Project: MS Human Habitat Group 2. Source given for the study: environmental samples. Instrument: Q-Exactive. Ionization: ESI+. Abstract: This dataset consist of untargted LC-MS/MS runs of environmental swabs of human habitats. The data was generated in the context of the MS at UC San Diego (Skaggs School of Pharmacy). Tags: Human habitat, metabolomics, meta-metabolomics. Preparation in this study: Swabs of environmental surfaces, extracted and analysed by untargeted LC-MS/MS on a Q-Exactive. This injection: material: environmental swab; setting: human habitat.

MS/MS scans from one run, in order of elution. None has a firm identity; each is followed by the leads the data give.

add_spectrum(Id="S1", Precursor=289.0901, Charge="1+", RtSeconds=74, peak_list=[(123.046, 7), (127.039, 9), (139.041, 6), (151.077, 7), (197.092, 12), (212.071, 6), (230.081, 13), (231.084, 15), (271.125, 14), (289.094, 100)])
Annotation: Small ions: 127.039 C6H7O3+.

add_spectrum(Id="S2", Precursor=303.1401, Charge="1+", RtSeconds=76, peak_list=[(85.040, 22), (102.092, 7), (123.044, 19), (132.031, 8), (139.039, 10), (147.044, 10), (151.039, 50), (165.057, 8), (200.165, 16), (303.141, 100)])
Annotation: Small ions: 123.044 C7H7O2+, 102.092 C5H12NO+, 85.040 C3H5N2O+.

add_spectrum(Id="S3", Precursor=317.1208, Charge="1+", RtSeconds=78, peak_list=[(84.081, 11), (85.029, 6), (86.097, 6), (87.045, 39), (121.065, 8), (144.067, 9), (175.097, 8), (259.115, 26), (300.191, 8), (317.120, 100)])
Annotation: Small ions: 121.065 C8H9O+, 87.045 C4H7O2+, 86.097 C5H12N+, 85.029 C4H5O2+, 84.081 C5H10N+.
